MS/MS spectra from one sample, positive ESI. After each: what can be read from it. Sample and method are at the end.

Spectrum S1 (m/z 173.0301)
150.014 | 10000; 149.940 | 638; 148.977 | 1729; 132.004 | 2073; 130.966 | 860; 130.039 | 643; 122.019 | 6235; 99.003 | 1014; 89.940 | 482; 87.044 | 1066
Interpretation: Reads as inorganic or metal-containing ion. A better scan would help confirm this. Eluted at 181 s.

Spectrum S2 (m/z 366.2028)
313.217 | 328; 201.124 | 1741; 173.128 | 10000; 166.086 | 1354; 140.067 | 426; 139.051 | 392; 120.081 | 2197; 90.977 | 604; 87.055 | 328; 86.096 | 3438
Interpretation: Fragments: 201.124 C9H17N2O3+, 173.128 C8H17N2O2+, 120.081 C8H10N+, 86.096 C5H12N+. Tentatively Ser-Leu-Phe, CC(C)CC(NC(=O)C(N)CO)C(=O)NC(Cc1ccccc1)C(=O)O or a related isomer (C18H27N3O5, [M+H]+). Class: Polypeptides. Eluted at 181 s.
Structure candidates for C18H27N3O5 [M+H]+, most likely first: 0.26 Ser-Leu-Phe, CC(C)CC(NC(=O)C(N)CO)C(=O)NC(Cc1ccccc1)C(=O)O; 0.07 Ser-Ile-Phe, CCC(C)C(NC(=O)C(N)CO)C(=O)NC(Cc1ccccc1)C(=O)O; 0.67 not listed

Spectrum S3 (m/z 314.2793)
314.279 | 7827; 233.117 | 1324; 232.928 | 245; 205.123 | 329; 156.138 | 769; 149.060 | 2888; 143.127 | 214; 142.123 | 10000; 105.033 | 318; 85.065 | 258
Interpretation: By mass alone: 156.138 C9H18NO+, 142.123 C8H16NO+. Candidate ion formulas, none certain: C17H36N3O2+ (65% of fragment height). Eluted at 182 s.

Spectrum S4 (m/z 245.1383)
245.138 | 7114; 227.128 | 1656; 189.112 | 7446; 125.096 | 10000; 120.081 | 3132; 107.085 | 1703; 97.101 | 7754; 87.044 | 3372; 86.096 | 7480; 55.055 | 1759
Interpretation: Mass differences fit H2O to 227.128. By mass alone: 125.096 C8H13O+, 120.081 C8H10N+, 97.101 C7H13+, 87.044 C4H7O2+, 86.096 C5H12N+. Eluted at 182 s.

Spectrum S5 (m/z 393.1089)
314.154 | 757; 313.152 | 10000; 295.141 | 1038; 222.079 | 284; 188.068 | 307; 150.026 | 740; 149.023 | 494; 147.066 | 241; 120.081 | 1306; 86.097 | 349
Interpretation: Mass differences fit SO3 to 313.152. By mass alone: 120.081 C8H10N+. Eluted at 183 s.

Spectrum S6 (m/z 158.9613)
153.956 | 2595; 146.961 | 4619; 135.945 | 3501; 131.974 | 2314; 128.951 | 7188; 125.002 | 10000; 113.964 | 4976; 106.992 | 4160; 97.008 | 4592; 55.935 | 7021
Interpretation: Reads as inorganic or metal-containing ion. Eluted at 185 s.

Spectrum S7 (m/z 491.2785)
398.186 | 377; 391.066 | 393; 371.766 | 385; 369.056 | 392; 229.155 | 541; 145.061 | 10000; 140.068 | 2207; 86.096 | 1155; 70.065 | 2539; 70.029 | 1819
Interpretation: By mass alone: 145.061 C5H9N2O3+, 86.096 C5H12N+, 70.065 C4H8N+, 70.029 C3H4NO+. Eluted at 186 s.

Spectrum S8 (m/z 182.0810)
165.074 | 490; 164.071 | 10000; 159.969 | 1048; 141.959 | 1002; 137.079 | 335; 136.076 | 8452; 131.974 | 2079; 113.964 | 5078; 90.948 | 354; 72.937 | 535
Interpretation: Mass differences fit H2O to 164.071, CH2O2 to 136.076. Main product ions: 164.071 C9H10NO2+, 136.076 C8H10NO+. Ion C9H12NO3+, likely [M+H]+ of C9H11NO3; structure open. Eluted at 187 s.

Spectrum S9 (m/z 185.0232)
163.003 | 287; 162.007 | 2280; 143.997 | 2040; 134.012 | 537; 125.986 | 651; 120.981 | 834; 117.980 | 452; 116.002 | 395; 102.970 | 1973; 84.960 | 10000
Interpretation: Reads as calcium adduct ion (CaC5H9N2O3+). Eluted at 188 s.

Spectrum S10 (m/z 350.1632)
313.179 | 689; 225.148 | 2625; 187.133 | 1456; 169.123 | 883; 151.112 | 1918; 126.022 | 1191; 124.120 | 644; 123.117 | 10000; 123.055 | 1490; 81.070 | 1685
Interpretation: By mass alone: 169.123 C10H17O2+, 151.112 C10H15O+, 123.117 C9H15+, 123.055 C6H7N2O+, 81.070 C6H9+. Candidate ion formulas, none certain: C15H28NO6S+ (75% of fragment height). Eluted at 188 s.

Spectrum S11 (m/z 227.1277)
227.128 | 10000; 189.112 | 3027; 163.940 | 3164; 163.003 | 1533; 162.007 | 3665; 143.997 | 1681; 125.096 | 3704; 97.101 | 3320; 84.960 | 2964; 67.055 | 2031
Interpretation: Fragments: 189.112 C9H17O4+, 125.096 C8H13O+, 97.101 C7H13+, 67.055 C5H7+. Tentative composition C12H19O4+. Eluted at 189 s.

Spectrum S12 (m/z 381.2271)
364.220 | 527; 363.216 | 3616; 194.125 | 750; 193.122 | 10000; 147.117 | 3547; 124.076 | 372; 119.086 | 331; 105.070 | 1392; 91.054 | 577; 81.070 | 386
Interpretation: Mass differences fit H2O to 363.216. Tentative composition C21H33O6+. This spectrum alone may not be enough to confirm it. Eluted at 189 s.

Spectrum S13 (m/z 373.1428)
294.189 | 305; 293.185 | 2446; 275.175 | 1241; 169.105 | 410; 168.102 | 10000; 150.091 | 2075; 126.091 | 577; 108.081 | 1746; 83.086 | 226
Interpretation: Mass differences fit SO3 to 293.185. Candidate ion formulas, none certain: C16H25N2O6S+ (90% of fragment height). The first would be C16H24N2O6S as [M+H]+. Assuming C16H25N2O6S+: fragments: 293.185 C16H25N2O3+, 168.102 C9H14NO2+. Eluted at 190 s.

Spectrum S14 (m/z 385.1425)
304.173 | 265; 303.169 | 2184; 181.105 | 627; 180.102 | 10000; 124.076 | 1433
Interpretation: By mass alone: 124.076 C7H10NO+. Candidate ion formulas, none certain: C17H25N2O6S+ (83% of fragment height). Eluted at 190 s.

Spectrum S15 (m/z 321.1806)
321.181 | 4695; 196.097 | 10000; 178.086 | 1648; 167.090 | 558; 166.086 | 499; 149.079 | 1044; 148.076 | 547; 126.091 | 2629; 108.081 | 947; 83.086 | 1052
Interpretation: Tentative composition C17H25N2O4+. A better scan would help confirm this. Eluted at 191 s.

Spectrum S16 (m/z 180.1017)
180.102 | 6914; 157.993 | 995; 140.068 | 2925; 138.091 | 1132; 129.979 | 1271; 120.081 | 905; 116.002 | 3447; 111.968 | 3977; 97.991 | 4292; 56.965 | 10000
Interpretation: Mass differences fit C2H2O to 138.091. The ion is C10H14NO2+. A better scan would help confirm this. Much of the strong signal is not assigned to this ion. Eluted at 192 s.

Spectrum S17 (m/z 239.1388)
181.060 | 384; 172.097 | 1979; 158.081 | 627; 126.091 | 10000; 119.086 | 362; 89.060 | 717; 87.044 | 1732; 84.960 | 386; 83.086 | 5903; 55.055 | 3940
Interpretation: Fragments: 172.097 C8H14NO3+, 158.081 C7H12NO3+, 126.091 C7H12NO+, 87.044 C4H7O2+, 83.086 C6H11+, 55.055 C4H7+. Tentative composition C12H19N2O3+. Eluted at 193 s.

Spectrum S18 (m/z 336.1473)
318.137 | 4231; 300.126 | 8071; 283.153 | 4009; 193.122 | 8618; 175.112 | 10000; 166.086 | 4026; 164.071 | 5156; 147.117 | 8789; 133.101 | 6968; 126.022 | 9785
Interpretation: Mass differences fit H2O to 318.137, 2 H2O to 300.126. Peaks explained: 193.122 C12H17O2+, 175.112 C12H15O+, 147.117 C11H15+, 126.022 C2H8NO3S+. Tentative composition C14H26NO6S+. Eluted at 194 s.

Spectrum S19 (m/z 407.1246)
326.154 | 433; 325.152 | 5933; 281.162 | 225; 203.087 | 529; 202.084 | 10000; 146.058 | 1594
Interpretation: Candidate ion formulas, none certain: C17H24N2NaO6S+ (85% of fragment height). Eluted at 195 s.

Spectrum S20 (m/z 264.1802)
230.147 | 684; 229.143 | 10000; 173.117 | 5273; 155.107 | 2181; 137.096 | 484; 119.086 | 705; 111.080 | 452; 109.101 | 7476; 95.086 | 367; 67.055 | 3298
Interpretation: Mass differences fit H2O + NH3 to 229.143, C3H9NO2 to 173.117. Assigned ions: 229.143 C12H21O4+, 173.117 C9H17O3+, 109.101 C8H13+, 67.055 C5H7+. A weak lead: MG 9:1;O, C12H22O5, [M+NH4]+. Eluted at 197 s.

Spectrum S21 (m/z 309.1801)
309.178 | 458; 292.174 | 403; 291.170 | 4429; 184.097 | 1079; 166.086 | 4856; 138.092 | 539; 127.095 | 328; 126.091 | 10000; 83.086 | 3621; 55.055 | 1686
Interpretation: Mass differences fit H2O to 291.170. Tentative composition C16H25N2O4+. This spectrum alone may not be enough to confirm it. Eluted at 198 s.

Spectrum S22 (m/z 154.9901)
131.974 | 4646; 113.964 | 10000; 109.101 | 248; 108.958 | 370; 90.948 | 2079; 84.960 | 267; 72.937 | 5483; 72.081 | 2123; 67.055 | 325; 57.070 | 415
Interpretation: Reads as inorganic or metal-containing ion. Eluted at 198 s.

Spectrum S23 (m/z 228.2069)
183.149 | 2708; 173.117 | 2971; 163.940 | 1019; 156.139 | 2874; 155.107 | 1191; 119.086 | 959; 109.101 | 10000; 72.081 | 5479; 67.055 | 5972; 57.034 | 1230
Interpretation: Mass differences fit C2H7N to 183.149. Tentative composition C12H26N3O+. A better scan would help confirm this. Eluted at 199 s.

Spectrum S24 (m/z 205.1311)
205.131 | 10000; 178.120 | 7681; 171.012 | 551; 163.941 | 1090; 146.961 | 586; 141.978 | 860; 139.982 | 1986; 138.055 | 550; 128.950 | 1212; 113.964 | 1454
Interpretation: Mass differences fit HCN to 178.120. Tentative composition C10H18N2NaO+. Eluted at 199 s.

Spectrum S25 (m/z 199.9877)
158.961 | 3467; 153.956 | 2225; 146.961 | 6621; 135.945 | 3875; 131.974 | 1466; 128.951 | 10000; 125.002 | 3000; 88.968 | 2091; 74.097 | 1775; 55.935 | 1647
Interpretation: Reads as inorganic or metal-containing ion. Eluted at 200 s.

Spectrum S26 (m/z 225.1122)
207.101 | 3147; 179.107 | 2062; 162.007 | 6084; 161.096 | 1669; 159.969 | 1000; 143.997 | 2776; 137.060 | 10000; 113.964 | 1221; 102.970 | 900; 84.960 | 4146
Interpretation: Mass differences fit H2O to 207.101, CH2O2 to 179.107, CH2O2 + H2O to 161.096. Ion C12H17O4+, likely [M+H]+ of C12H16O4; structure open. A better scan would help confirm this. Eluted at 201 s.

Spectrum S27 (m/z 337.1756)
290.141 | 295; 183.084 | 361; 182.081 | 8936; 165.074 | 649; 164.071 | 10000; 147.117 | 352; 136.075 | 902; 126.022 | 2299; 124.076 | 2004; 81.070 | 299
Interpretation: Ion C17H25N2O5+, likely [M+H]+ of C17H24N2O5; structure open. A better scan would help confirm this. Eluted at 202 s.

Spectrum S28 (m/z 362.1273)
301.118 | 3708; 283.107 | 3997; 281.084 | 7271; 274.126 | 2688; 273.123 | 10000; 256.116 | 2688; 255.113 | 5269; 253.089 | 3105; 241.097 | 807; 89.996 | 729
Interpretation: Unknown. Eluted at 203 s.

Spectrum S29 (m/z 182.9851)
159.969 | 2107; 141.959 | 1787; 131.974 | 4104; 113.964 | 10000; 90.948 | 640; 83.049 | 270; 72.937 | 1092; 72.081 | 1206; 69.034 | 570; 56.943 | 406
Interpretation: Reads as inorganic or metal-containing ion. Eluted at 203 s.

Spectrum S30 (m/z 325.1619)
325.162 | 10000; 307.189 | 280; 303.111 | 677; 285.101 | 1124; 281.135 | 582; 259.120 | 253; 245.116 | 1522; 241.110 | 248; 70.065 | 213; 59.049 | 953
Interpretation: By mass alone: 70.065 C4H8N+, 59.049 C3H7O+. Eluted at 203 s.

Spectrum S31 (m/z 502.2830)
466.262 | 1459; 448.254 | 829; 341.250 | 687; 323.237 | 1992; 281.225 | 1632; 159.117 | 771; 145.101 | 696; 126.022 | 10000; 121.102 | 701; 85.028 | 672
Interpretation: Mass differences fit 2 H2O to 466.262. Ion C25H44NO7S+, likely [M+H]+ of C25H43NO7S; structure open. Class: Steroids and steroid derivatives. Eluted at 205 s.
Structure candidates for C25H43NO7S [M+H]+, most likely first: 0.12 CC(CC(=O)NCCS(=O)(=O)O)C1CCC2C3C(O)C(O)C4CC(O)CCC4(C)C3CCC12C (in silico); 0.88 not listed

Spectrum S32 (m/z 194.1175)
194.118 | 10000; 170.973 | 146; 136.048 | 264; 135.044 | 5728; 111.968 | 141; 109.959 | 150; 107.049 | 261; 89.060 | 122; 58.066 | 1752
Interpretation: Mass differences fit C3H9N to 135.044. Assigned ions: 135.044 C8H7O2+, 107.049 C7H7O+, 58.066 C3H8N+. Tentatively (4-carboxyphenyl)methyl-trimethylazanium, C[N+](C)(C)Cc1ccc(C(=O)O)cc1 (C11H16NO2, [M]+). Eluted at 206 s.
Structure candidates for C11H16NO2 [M]+, most likely first: 0.58 (4-carboxyphenyl)methyl-trimethylazanium, C[N+](C)(C)Cc1ccc(C(=O)O)cc1; 0.06 (3-carboxyphenyl)methyl-trimethylazanium, C[N+](C)(C)Cc1cccc(C(=O)O)c1; 0.36 not listed

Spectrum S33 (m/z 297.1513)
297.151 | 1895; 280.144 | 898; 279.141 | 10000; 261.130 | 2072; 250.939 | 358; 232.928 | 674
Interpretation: Mass differences fit H2O to 279.141, 2 H2O to 261.130. Candidate ion formulas, none certain: C16H25O3S+ (50% of fragment height). The first would be C16H24O3S as [M+H]+. Assuming C16H25O3S+: peaks explained: 279.141 C16H23O2S+, 261.130 C16H21OS+. Eluted at 208 s.

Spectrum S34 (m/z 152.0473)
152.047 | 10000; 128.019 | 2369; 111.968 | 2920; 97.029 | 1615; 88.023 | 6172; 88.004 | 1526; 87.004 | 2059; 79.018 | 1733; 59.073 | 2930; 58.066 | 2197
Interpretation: The ion is C6H11KNO+. Another ion of the same compound would help confirm this. Much of the strong signal is not assigned to this ion. Eluted at 208 s.

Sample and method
Species: Mus musculus
Acquired on: Q Exactive
Preparation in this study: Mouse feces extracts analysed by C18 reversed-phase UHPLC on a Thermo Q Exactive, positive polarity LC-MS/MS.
Sample metadata: medium: high-fat diet; material: feces
Title: SEED - Fpr1
Accession: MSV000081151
